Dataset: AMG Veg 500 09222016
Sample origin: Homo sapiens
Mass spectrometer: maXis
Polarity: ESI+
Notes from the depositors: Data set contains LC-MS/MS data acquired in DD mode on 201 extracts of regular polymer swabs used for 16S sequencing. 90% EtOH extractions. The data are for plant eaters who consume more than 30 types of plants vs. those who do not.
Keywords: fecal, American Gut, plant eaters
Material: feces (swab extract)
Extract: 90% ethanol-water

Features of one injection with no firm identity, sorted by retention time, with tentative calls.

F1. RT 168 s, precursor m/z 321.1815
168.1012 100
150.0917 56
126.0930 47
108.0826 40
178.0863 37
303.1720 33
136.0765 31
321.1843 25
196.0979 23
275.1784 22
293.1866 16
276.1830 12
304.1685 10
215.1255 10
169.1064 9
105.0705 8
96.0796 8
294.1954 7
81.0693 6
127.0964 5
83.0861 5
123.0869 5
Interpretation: Ion C17H25N2O4+, likely [M+H]+ of C17H24N2O4; structure open. A better scan would help confirm this.
Peaks: 81.0693 C6H9+; 83.0861 C6H11+; 105.0705 C8H9+; 150.0917 C9H12NO+; 168.1012 C9H14NO2+; 178.0863 C10H12NO2+; 276.1830 C16H24N2O2+•; 293.1866 C16H25N2O3+

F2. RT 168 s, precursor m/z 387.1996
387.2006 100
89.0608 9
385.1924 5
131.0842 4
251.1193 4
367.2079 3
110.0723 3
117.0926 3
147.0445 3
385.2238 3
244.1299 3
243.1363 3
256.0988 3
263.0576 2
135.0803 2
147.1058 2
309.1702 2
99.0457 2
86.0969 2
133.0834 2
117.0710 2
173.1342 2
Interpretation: Fragments with one fitting formula: 135.0803 C9H11O+, 86.0969 C5H12N+. Formula: undetermined. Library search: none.

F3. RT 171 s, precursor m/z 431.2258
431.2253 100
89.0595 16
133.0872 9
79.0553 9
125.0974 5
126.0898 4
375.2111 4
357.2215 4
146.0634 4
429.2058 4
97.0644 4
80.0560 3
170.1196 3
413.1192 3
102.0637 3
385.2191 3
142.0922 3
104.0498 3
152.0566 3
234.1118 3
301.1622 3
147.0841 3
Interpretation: Neutral losses: CH2O2 to 385.2191. Fragments with one fitting formula: 104.0498 C7H6N+, 89.0595 C4H9O2+. Formula: undetermined. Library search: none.

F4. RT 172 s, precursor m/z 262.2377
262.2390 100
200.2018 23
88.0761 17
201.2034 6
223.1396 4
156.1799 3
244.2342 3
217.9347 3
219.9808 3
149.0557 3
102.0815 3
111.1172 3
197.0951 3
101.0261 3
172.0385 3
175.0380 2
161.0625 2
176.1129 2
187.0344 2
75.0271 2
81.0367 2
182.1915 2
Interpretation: Ion formula C14H32NO3+; adduct and structure open. A better scan would help confirm this.

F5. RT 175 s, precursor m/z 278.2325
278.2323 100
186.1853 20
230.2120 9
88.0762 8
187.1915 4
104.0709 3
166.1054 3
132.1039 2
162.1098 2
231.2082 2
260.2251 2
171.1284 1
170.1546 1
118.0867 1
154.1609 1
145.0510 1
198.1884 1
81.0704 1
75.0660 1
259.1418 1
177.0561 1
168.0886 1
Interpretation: Ion C14H32NO4+, likely [M+H]+ of C14H31NO4; structure open. A better scan would help confirm this.
Peaks: 81.0704 C6H9+; 88.0762 C4H10NO+; 104.0709 C4H10NO2+; 118.0867 C5H12NO2+; 186.1853 C11H24NO+; 230.2120 C13H28NO2+; 278.2323 C14H32NO4+ (precursor)

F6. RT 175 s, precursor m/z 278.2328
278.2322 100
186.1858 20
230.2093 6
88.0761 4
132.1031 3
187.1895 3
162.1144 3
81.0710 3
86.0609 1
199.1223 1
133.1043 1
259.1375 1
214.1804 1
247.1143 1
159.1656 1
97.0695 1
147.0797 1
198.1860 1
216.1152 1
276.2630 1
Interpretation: Ion C14H32NO4+, likely [M+H]+ of C14H31NO4; structure open. A better scan would help confirm this.
Peaks: 88.0761 C4H10NO+; 186.1858 C11H24NO+; 198.1860 C12H24NO+; 214.1804 C12H24NO2+; 278.2322 C14H32NO4+ (precursor)

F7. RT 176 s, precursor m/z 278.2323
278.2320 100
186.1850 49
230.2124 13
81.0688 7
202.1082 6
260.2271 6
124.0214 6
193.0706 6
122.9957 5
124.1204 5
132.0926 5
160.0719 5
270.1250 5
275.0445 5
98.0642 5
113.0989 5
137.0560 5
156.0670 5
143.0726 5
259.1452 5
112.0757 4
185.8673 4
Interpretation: Ion formula probably C14H32NO4+. A better scan would help confirm this.

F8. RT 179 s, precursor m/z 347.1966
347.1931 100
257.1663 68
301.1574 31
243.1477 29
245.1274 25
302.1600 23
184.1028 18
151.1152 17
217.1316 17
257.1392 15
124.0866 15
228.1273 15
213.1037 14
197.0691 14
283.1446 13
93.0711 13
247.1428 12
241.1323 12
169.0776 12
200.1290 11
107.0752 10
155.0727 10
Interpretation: Formula: undetermined. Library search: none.
